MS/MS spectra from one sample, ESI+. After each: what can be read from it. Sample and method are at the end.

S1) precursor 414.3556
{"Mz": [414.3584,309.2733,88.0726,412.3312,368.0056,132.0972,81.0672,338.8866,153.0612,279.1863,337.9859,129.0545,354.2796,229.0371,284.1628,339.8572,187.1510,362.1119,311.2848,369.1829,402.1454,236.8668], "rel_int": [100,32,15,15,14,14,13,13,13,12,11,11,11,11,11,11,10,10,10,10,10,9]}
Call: Best ion formula, uncertain: C24H48NO4+. This scan alone may not settle the call. Retention time: 6.2 min.

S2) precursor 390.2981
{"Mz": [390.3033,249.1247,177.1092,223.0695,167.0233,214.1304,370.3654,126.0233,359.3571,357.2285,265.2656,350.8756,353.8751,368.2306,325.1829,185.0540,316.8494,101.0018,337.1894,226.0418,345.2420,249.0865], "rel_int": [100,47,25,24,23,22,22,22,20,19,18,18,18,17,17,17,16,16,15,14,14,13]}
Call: Best ion formula, uncertain: C22H41NNaO3+. Another ion of the same compound would help confirm this. Some main peaks are unassigned, so the spectrum may be mixed. Retention time: 6.4 min.

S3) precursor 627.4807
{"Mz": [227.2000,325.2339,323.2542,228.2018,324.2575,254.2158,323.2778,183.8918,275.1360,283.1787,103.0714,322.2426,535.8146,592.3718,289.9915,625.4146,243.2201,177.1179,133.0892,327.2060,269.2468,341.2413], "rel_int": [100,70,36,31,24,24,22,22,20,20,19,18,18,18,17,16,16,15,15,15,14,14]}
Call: Best ion formula, uncertain: C34H68NaO8+. Another ion of the same compound would help confirm this. Some main peaks are unassigned, so the spectrum may be mixed. Retention time: 6.5 min.

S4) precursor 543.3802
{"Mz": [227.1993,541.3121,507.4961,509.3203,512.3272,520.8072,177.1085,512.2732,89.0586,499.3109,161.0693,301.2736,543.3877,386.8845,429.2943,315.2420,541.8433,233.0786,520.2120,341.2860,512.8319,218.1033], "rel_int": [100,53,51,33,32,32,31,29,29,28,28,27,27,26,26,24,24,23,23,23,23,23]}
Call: By mass alone: 89.0586 C4H9O2+. Commonly read as 89.0586 (polyethylene glycol unit), though other structures fit. Formula: undetermined. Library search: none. Retention time: 6.5 min.

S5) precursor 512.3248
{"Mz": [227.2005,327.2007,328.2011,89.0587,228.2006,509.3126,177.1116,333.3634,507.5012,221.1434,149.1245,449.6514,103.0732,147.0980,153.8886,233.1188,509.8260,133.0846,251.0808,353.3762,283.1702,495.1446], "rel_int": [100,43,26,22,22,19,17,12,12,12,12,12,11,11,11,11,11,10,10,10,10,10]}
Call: By mass alone: 89.0587 C4H9O2+. Commonly read as 89.0587 (polyethylene glycol unit), though other structures fit. Formula: undetermined. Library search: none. Retention time: 6.5 min.

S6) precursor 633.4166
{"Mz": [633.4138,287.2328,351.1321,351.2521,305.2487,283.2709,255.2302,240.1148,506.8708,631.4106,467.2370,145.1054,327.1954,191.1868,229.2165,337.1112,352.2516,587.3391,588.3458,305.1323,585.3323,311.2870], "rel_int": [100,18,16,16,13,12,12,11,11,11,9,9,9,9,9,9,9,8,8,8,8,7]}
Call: Best ion formula, uncertain: C31H62NaO11+. Another ion of the same compound would help confirm this. Retention time: 6.8 min.

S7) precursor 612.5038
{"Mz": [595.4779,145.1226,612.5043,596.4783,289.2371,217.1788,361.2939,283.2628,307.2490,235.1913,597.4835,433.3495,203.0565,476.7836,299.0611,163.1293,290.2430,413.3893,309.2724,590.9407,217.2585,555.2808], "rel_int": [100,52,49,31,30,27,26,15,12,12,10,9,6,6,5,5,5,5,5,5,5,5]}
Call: Best ion formula, uncertain: C32H70NO9+. Another ion of the same compound would help confirm this. Estimated probability 0.57. Retention time: 7.4 min.
Peak formulas, by exact mass: 145.1226 C8H17O2+; 203.0565 C8H11O6+; 217.1788 C12H25O3+; 235.1913 C12H27O4+; 283.2628 C18H35O2+; 289.2371 C16H33O4+; 307.2490 C16H35O5+; 595.4779 C32H67O9+ (NH3 lost); 612.5043 C32H70NO9+ (precursor)

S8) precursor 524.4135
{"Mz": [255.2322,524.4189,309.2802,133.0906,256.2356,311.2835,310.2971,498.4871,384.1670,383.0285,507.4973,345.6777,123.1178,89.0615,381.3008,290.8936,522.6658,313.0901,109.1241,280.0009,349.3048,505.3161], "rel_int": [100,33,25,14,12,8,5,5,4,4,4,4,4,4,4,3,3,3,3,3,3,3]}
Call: C27H58NO8+; most likely C27H54O8 as [M+NH4]+. No structure assigned. This scan alone may not settle the call. Estimated probability 0.91. Retention time: 7.5 min.
Ranked candidates for C27H54O8 [M+NH4]+: CCCCCCCCCCCCCC(=O)OCCOCCOCCOCCOCCOCCOC (in silico) (0.21); something else (0.79)
Peak formulas, by exact mass: 255.2322 C16H31O2+; 524.4189 C27H58NO8+ (precursor)

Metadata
Organism: Homo sapiens
Acquired on: maXis
Clinical group: healthy
Extract: ethanol-water 1:1
Material: facial skin swab
Method: C18 reverse phase, ESI positive, maXis
Project: Shiseido skin samples
